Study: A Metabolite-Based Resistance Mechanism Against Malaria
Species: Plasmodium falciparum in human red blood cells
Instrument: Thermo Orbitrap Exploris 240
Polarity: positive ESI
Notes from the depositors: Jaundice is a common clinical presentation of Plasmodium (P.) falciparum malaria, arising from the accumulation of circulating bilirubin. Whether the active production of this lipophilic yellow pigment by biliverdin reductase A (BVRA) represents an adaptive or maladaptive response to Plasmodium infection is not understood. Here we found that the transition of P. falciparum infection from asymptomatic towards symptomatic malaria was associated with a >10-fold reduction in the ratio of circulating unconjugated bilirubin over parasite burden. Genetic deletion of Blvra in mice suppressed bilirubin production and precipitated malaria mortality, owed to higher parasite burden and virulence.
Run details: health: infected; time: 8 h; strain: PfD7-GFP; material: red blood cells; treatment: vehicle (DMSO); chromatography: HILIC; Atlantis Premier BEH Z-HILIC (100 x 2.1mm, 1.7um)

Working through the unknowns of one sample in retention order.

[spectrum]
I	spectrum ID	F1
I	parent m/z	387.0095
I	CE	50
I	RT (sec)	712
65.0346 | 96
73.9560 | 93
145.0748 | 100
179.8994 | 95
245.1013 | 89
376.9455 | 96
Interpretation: Composition C10H13KN4O8P+; not identified further. This ion alone may not settle the call. Much of the strong signal is not assigned to this ion.

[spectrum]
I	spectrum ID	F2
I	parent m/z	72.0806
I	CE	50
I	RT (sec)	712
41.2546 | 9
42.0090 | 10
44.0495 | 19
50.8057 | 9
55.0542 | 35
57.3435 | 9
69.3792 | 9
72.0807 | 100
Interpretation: Losses from the precursor: NH3 to 55.0542, C2H4 to 44.0495. C4H10N+; most likely C4H9N as [M+H]+. No structure assigned. Confidence 0.86.
Candidates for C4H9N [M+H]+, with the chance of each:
  Pyrrolidine, C1CCNC1, p=0.18
  not listed, p=0.82

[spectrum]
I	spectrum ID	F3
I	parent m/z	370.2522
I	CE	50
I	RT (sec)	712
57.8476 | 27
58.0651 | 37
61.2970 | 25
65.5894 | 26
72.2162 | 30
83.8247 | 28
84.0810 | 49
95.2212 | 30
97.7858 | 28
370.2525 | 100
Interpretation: Tentative composition C18H33N4O4+. What was isolated is the M+1 isotope of that ion.

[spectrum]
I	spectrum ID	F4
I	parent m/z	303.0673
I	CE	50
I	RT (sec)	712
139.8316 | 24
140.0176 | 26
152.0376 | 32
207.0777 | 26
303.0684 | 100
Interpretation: Tentative composition C8H19N2O6S2+.

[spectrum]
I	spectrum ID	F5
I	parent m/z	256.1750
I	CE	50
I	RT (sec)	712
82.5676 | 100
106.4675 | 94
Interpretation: Composition C10H26NO6+; not identified further. This ion alone may not settle the call. Much of the strong signal is not assigned to this ion.

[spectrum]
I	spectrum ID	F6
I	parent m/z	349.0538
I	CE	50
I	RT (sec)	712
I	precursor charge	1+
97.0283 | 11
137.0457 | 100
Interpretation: Likely Inosine-5'-monophosphate, O=c1nc[nH]c2c1ncn2C1OC(COP(=O)(O)O)C(O)C1O (C10H13N4O8P, [M+H]+). Likely class: Purine nucleotides. Confidence 0.88.
Candidates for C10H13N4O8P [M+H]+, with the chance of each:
  Inosine-5'-monophosphate, O=c1nc[nH]c2c1ncn2C1OC(COP(=O)(O)O)C(O)C1O, p=0.88
  not listed, p=0.12

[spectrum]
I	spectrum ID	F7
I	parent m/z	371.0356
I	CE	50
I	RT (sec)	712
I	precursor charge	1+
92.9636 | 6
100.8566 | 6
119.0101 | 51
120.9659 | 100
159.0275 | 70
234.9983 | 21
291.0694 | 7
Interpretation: Likely Inosine-5'-monophosphate, O=c1nc[nH]c2c1ncn2C1OC(COP(=O)(O)O)C(O)C1O (C10H13N4O8P, [M+Na]+).

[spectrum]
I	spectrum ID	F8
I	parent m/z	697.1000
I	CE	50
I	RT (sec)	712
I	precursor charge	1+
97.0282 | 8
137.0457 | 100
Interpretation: Tentative composition C20H27N8O16P2+. Confidence 0.81.
Candidates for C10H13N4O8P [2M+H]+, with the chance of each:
  Inosine-5'-monophosphate, O=c1nc[nH]c2c1ncn2C1OC(COP(=O)(O)O)C(O)C1O, p=0.30
  not listed, p=0.70

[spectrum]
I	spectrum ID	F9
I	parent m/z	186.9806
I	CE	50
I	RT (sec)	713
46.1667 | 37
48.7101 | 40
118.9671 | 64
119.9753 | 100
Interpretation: Likely inorganic or metal-containing ion. A better scan would help confirm this. Confidence 0.78.

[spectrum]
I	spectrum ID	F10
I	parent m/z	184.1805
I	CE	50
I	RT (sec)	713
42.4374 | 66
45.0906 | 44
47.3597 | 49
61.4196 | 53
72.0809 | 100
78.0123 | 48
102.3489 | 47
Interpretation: Composition C10H22N3+; not identified further. A better scan would help confirm this. Much of the strong signal is not assigned to this ion.

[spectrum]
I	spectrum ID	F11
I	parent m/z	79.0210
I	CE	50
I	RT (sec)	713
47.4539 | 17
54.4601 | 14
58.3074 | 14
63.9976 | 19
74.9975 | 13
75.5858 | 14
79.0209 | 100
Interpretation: Composition C2H7OS+; not identified further. A better scan would help confirm this.

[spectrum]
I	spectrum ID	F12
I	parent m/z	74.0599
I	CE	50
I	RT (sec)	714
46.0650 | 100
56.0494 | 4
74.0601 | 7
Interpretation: Losses from the precursor: CO to 46.0650. [M+H]+ of C3H7NO; best candidate, uncertain: Dimethylformamide, CN(C)C=O. Confidence 0.53. The spectrum may be mixed.
Candidates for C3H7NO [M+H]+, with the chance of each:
  Dimethylformamide, CN(C)C=O, p=0.53
  N-Methylacetamide, CNC(C)=O, p=0.13
  Aminoacetone, CC(=O)CN, p=0.04
  Propanamide, CCC(N)=O, p=0.03
  not listed, p=0.27

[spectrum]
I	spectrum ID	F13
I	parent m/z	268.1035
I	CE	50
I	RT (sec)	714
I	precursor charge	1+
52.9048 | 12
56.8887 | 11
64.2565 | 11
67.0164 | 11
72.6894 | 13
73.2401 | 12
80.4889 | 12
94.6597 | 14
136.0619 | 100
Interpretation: Losses from the precursor: C5H8O4 to 136.0619. Composition C10H14N5O4+; not identified further. Confidence 0.99.
Candidates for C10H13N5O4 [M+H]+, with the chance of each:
  2-(hydroxymethyl)-5-(2-imino-1H-purin-9-yl)oxolane-3,4-diol, N=c1nc2c(c[nH]1)ncn2C1OC(CO)C(O)C1O, p=0.16
  2-(6-aminopurin-9-yl)oxane-3,4,5-triol, Nc1ncnc2c1ncn2C1OCC(O)C(O)C1O, p=0.05
  Adenosine, Nc1ncnc2c1ncn2C1OC(CO)C(O)C1O, p=0.05
  not listed, p=0.74

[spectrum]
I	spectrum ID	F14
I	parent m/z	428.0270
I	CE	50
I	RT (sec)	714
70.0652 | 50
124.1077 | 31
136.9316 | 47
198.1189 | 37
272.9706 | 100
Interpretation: Likely inorganic or metal-containing ion. A better scan would help confirm this. Confidence 0.78. The spectrum may be mixed.

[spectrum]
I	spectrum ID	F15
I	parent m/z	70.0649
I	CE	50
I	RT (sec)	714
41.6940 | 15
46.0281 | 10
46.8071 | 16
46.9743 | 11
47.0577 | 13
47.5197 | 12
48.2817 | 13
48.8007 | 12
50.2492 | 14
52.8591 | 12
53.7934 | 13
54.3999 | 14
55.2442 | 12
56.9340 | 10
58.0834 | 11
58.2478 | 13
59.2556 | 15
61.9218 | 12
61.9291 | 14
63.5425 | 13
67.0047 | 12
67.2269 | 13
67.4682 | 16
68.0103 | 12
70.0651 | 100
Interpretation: Tentative composition C4H8N+. Possibly formed in the source. Much of the strong signal is not assigned to this ion.

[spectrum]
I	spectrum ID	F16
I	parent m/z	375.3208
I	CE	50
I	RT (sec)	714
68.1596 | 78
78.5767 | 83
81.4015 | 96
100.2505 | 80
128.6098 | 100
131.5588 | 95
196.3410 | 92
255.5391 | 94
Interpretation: Tentative composition C20H43N2O4+. A better scan would help confirm this. Much of the strong signal is not assigned to this ion.
